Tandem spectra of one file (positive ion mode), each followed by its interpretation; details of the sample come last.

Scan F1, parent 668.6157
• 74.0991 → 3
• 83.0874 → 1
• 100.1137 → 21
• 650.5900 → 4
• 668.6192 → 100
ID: Best ion formula, uncertain: C41H82NO5+. This scan alone may not settle the call. It comes off at 473 s.

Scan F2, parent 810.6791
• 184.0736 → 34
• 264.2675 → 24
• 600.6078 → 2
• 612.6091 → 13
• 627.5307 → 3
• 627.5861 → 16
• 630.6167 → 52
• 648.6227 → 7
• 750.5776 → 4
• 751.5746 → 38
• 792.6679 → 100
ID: Mass differences fit H2O to 792.6679, C6H12O6 to 630.6167. It comes off at 473 s.

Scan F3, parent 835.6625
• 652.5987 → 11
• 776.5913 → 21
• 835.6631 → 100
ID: [M+Na]+ of SM 42:2;O2, C47H93N2O6P. Estimated probability 0.95. It comes off at 473 s.
Peak formulas, by exact mass: 776.5913 = C44H84NNaO6P+; 835.6631 = precursor

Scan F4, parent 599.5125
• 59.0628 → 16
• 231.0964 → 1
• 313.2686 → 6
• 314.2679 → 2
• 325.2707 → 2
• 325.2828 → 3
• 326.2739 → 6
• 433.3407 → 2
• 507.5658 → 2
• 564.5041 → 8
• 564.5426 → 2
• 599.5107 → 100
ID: Best ion formula, uncertain: C38H67N2O3+. Another ion of the same compound would help confirm this. It comes off at 475 s.

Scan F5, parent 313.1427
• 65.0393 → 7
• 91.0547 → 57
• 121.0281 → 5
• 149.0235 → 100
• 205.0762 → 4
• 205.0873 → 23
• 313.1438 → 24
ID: [M+H]+ of C19H20O4; probably Benzyl butyl phthalate, CCCCOC(=O)c1ccccc1C(=O)OCc1ccccc1 or a near isomer. Class: Benzene and substituted derivatives. Estimated probability 0.81. It comes off at 477 s.
Peak formulas, by exact mass: 65.0393 = C5H5+; 91.0547 = C7H7+; 121.0281 = C7H5O2+; 149.0235 = C8H5O3+; 205.0873 = C12H13O3+; 313.1438 = precursor
Chance of each structure for C19H20O4 [M+H]+: 45% Benzyl butyl phthalate, CCCCOC(=O)c1ccccc1C(=O)OCc1ccccc1; 55% not listed

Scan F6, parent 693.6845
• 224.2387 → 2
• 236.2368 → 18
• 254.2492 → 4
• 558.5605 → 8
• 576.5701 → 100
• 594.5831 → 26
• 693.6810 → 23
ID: Ranked ion formulas (unconfirmed): C44H89N2O3+ (90% of fragment height). If right, neutral C44H88N2O3, [M+H]+. If C44H89N2O3+: peaks explained: 594.5831 C38H76NO3+, 576.5701 C38H74NO2+, 236.2368 C16H30N+. It comes off at 479 s.

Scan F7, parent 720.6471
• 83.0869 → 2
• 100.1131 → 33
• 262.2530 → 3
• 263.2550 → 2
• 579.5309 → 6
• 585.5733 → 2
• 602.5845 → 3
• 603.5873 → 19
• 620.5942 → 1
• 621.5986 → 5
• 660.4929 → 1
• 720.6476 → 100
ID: C45H86NO5+; most likely C45H85NO5 as [M+H]+. No structure assigned. Estimated probability 0.70. It comes off at 481 s.
Peak formulas, by exact mass: 100.1131 = C6H14N+; 262.2530 = C18H32N+; 602.5845 = C40H76NO2+; 603.5873 = C44H75+; 621.5986 = C44H77O+; 720.6476 = precursor
Chance of each structure for C45H85NO5 [M+H]+: 25% CCCCCCCCC=CCCCCCCCC(=O)OCC(COCCN(CC)CC)OC(=O)CCCCCCCC=CCCCCCCCC; 75% not listed

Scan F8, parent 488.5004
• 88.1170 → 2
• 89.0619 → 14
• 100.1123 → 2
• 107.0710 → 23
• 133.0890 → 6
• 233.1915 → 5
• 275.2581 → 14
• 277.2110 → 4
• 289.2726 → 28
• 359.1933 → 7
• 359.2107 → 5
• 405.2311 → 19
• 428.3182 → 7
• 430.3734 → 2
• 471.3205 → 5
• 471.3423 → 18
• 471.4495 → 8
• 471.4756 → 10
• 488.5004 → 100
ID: The ion is C30H66NO3+. This scan alone may not settle the call. It comes off at 482 s.

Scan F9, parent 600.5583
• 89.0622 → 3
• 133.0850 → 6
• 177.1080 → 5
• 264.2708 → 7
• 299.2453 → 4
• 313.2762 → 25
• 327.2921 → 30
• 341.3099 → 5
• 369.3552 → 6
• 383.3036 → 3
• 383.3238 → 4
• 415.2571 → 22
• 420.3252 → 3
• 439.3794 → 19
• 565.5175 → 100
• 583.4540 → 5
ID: Ranked ion formulas (unconfirmed): C36H74NO5+ (43% of fragment height). It comes off at 483 s.

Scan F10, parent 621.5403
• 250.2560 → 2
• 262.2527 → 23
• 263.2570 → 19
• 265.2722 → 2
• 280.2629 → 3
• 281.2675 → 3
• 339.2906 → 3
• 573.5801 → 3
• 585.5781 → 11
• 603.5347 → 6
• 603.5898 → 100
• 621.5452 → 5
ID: Best ion formula, uncertain: C39H73O5+. Some main peaks are unassigned, so the spectrum may be mixed. It comes off at 483 s.

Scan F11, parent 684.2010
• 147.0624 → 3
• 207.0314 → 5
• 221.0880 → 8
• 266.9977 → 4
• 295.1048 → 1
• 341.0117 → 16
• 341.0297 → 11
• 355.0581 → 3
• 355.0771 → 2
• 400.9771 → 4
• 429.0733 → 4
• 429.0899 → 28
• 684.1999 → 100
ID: Likely siloxane background ion. Estimated probability 0.95. It comes off at 483 s.

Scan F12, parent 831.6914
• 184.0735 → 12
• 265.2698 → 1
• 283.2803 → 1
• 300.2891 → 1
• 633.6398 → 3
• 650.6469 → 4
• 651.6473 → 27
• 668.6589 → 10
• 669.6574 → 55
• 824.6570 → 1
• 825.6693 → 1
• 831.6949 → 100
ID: Tentatively the lipid SM 42:1;O3 (C47H95N2O7P, [M+H]+). This scan alone may not settle the call. Estimated probability 0.51. It comes off at 484 s.
Peak formulas, by exact mass: 184.0735 = C5H15NO4P+; 650.6469 = C42H84NO3+; 651.6473 = C46H83O+; 669.6574 = C46H85O2+; 831.6949 = precursor

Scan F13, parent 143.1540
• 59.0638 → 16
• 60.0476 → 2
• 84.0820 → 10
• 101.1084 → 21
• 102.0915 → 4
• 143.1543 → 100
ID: C8H19N2+; most likely C8H18N2 as [M+H]+. No structure assigned. Class: Organonitrogen compounds. Estimated probability 0.87. It comes off at 485 s.
Peak formulas, by exact mass: 84.0820 = C5H10N+; 101.1084 = C5H13N2+; 143.1543 = precursor
Chance of each structure for C8H18N2 [M+H]+: 6% N,N'-di(propan-2-yl)ethene-1,2-diamine, CC(C)NC=CNC(C)C; 6% N,N'-di(propan-2-yl)ethanimidamide, CC(=NC(C)C)NC(C)C; 88% not listed

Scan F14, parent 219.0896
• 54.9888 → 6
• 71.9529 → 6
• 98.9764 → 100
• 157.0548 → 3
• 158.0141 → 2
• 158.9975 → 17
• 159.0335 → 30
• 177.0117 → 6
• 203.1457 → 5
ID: Likely metal adduct ion. Estimated probability 0.71. It comes off at 485 s.

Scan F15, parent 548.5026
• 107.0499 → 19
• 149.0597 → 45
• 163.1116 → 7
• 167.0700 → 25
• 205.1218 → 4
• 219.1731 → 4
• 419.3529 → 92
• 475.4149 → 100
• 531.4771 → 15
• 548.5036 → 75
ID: [M+NH4]+ of C35H62O3; probably Irganox 1076, CCCCCCCCCCCCCCCCCCOC(=O)CCc1cc(C(C)(C)C)c(O)c(C(C)(C)C)c1 or a near isomer. Estimated probability 0.87. It comes off at 486 s.
Peak formulas, by exact mass: 107.0499 = C7H7O+; 149.0597 = C9H9O2+; 163.1116 = C11H15O+; 167.0700 = C9H11O3+; 419.3529 = C27H47O3+; 475.4149 = C31H55O3+; 531.4771 = C35H63O3+; 548.5036 = precursor
Chance of each structure for C35H62O3 [M+NH4]+: 39% Irganox 1076, CCCCCCCCCCCCCCCCCCOC(=O)CCc1cc(C(C)(C)C)c(O)c(C(C)(C)C)c1; 3% octadecyl 3-(2,3-ditert-butyl-4-hydroxyphenyl)propanoate, CCCCCCCCCCCCCCCCCCOC(=O)CCc1ccc(O)c(C(C)(C)C)c1C(C)(C)C; 58% not listed

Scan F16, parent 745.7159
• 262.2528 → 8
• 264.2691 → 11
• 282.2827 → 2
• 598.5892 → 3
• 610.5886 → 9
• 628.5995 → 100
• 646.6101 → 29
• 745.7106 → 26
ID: Ranked ion formulas (unconfirmed): C48H93N2O3+ (85% of fragment height). If right, neutral C48H92N2O3, [M+H]+. If C48H93N2O3+: fragment formulas: 646.6101 C42H80NO3+, 628.5995 C42H78NO2+, 264.2691 C18H34N+, 262.2528 C18H32N+. It comes off at 486 s.

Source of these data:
Species: Homo sapiens
Study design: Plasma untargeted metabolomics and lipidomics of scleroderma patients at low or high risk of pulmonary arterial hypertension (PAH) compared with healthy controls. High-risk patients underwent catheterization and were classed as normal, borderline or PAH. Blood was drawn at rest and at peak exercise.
Clinical group: healthy control
Method: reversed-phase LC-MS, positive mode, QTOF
Material: plasma
Treatment: rest
Data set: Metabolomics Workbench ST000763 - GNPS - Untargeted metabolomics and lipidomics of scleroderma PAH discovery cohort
